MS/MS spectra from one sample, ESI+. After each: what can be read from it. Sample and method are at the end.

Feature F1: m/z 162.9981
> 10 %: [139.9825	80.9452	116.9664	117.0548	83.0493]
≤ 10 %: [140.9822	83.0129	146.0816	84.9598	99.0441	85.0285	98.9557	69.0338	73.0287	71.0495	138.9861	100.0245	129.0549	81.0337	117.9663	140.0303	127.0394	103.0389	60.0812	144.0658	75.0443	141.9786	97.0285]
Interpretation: Reads as inorganic or metal-containing ion. A better scan would help confirm this. Estimated probability 0.78. Observed at 2.5 min.

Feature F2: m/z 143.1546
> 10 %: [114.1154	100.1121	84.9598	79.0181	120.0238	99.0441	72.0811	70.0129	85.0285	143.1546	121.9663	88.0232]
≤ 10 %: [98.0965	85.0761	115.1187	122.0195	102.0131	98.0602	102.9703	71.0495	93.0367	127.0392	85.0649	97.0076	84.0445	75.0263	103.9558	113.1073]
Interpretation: Likely formula C8H18N2 ([M+H]+, ion C8H19N2+). Observed at 2.6 min.

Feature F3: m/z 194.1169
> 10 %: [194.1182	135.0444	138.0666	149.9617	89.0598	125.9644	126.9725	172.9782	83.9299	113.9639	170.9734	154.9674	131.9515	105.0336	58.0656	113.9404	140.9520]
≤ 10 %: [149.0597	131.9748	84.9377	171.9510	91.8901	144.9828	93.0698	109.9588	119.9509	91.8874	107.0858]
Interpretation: Ion formula C11H16NO2+; adduct and structure open. A better scan would help confirm this. Observed at 2.6 min.

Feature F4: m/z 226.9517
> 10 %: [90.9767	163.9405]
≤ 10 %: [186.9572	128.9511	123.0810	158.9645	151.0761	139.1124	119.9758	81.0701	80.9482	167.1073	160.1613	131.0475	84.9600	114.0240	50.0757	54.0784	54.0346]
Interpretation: Reads as inorganic or metal-containing ion. Estimated probability 0.80. Observed at 2.5 min.

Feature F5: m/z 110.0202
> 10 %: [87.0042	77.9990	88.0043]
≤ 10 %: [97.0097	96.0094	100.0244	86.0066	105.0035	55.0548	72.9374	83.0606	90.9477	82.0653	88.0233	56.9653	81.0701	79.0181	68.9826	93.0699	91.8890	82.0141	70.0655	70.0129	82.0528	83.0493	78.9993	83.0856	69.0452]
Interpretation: Probably not a sample metabolite as such: magnesium adduct ion, MgC2H4N3O+. Estimated probability 0.91. Observed at 2.4 min.

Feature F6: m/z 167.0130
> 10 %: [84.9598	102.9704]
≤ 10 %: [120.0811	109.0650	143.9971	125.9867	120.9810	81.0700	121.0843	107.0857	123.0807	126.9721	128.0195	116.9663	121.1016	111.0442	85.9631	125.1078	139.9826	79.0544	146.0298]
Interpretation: Reads as inorganic or metal-containing ion. Estimated probability 0.80. Observed at 2.5 min.

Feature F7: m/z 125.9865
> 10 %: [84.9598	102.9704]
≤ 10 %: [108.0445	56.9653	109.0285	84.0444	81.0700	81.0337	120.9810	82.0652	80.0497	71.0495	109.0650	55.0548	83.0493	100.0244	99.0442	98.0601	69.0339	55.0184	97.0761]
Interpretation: Probably not a sample metabolite as such: calcium adduct ion, CaC3H4NO2+. Estimated probability 0.65. Observed at 2.4 min.

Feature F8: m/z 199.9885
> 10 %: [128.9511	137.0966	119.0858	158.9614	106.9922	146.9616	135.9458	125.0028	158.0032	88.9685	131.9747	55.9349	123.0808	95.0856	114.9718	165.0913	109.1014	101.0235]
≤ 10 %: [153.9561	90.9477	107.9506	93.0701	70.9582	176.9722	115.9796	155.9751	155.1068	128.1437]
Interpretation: Probably not a sample metabolite as such: iron adduct ion, FeC5H8N2O3+. Estimated probability 0.96. Observed at 2.4 min.

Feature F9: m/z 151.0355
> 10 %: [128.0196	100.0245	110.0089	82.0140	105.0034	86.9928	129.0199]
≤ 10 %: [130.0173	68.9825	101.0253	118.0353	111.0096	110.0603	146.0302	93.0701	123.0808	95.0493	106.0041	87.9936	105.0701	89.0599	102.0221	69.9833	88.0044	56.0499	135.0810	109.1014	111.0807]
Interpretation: Probably not a sample metabolite as such: magnesium adduct ion, MgC5H7N2O2+. Estimated probability 0.79. Observed at 2.4 min.

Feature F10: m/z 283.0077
> 10 %: [265.9812 [C11H9BrNO2+ loss of NH3]	223.9706 [C9H7BrNO+ loss of C2H5NO]	169.1225	267.9791	123.1171	225.9686	143.0732 [C10H9N+•]	117.0574 [C8H7N+•]	266.9845	224.9738]
≤ 10 %: [151.1121	237.0027 [C10H10BrN2+ loss of CH2O2]	91.8886	283.0088 [C11H12BrN2O2+ (precursor)]	93.0701 [C7H9+ loss of C4H3BrN2O2]	209.9921	195.9763	158.0843	238.9996	81.0702	187.0629	169.0524	133.1018	96.0382	99.0478	64.9992]
Interpretation: Likely formula C11H11BrN2O2 ([M+H]+, ion C11H12BrN2O2+). Likely class: Indoles and derivatives. A better scan would help confirm this. Estimated probability 0.93. Observed at 2.7 min.
Candidates for C11H11BrN2O2 [M+H]+, with the chance of each: 2-amino-3-(6-bromo-1H-indol-3-yl)propanoic acid, NC(Cc1c[nH]c2cc(Br)ccc12)C(=O)O (25%); 5-Bromo-tryptophan, NC(Cc1c[nH]c2ccc(Br)cc12)C(=O)O (20%); other (55%)

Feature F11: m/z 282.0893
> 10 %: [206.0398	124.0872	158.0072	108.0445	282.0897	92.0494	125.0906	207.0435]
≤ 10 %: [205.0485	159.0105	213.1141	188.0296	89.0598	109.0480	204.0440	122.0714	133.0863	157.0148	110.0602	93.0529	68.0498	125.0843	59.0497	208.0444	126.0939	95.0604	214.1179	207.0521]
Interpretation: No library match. No formula scored well. Small ions: 124.0872 C6H10N3+, 108.0445 C6H6NO+, 92.0494 C6H6N+, 89.0598 C4H9O2+. Observed at 2.4 min.

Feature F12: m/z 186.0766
> 10 %: [85.0285 [C4H5O2+ loss of C4H7NO2]	114.0552 [C5H8NO2+ loss of C3H4O2]	109.0650 [C7H9O+ loss of CH3NO3]	126.0553 [C6H8NO2+ loss of C2H4O2]	163.9403	128.9511	105.9350	125.0963	186.0761 [C8H12NO4+ (precursor)]	119.9753	111.0806 [C7H11O+ loss of CHNO3]	81.0701 [C6H9+ loss of C2H3NO4]	55.9349	123.0807	140.1074]
≤ 10 %: [84.9598	181.9512	72.0811 [C4H10N+ loss of C4H2O4]	123.9457	116.9519	160.0754	111.0445 [C6H7O2+ loss of C2H5NO2]	118.9677	107.0857	115.1231	135.9459	153.0912	169.0857]
Interpretation: Best ion formula, uncertain: C8H12NO4+. The call may need more than this one scan. Estimated probability 0.64. Observed at 2.6 min.

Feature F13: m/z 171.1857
> 10 %: [100.1122 [C6H14N+ loss of C4H9N]	142.1468	148.9773	113.1076 [C6H13N2+ loss of C4H10]	130.9668	111.0807	171.1857 [C10H23N2+ (precursor)]	125.0965	83.0857 [C6H11+ loss of C4H12N2]	69.0703 [C5H9+ loss of C5H14N2]	93.0700 [C7H9+ loss of C3H14N2]	109.1015]
≤ 10 %: [107.0857	72.0811 [C4H10N+ loss of C6H13N]	89.0711	86.0965 [C5H12N+ loss of C5H11N]	143.1500	107.9506	72.0447	128.1438 [C8H18N+ loss of C2H5N]	150.0143	101.1156	130.0084	97.0649	132.0040	89.9399	88.9527	67.0546 [C5H7+ loss of C5H16N2]]
Interpretation: Likely formula C10H22N2 ([M+H]+, ion C10H23N2+). Estimated probability 0.86. Observed at 2.7 min.
Candidates for C10H22N2 [M+H]+, with the chance of each: N,N,N',N'-tetraethylethene-1,2-diamine, CCN(C=CN(CC)CC)CC (17%); other (83%)

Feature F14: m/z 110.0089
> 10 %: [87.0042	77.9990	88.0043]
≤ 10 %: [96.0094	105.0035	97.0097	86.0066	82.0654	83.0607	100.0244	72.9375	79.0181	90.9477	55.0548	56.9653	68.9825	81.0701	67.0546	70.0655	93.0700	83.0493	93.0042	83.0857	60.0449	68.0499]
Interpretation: Probably not a sample metabolite as such: magnesium adduct ion, MgC3H4NO2+. Estimated probability 0.94. Observed at 2.5 min.

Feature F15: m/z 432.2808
> 10 %: [89.0598 [C4H9O2+ (piece *CCOCCO)]	133.0863 [C6H13O3+ (piece *CCOCCOCCO)]	415.2544 [C18H39O10+ loss of NH3]	177.1124 [C8H17O4+ (piece *CCOCCOCCOCCO)]]
≤ 10 %: [90.0633	164.9212	131.0474	134.0899	87.0444	211.0036	131.0708	327.2032	73.0652	91.8891	314.1397	393.7271	76.9851	178.9083	63.0793]
Interpretation: Likely Nonaethylene glycol, OCCOCCOCCOCCOCCOCCOCCOCCOCCO (C18H38O10, [M+NH4]+). Likely class: Organooxygen compounds. Estimated probability 0.87. Observed at 2.5 min.
Candidates for C18H38O10 [M+NH4]+, with the chance of each: Nonaethylene glycol, OCCOCCOCCOCCOCCOCCOCCOCCOCCO (87%); other (13%)

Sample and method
Source: Homo sapiens
Mass spectrometer: Q Exactive
Study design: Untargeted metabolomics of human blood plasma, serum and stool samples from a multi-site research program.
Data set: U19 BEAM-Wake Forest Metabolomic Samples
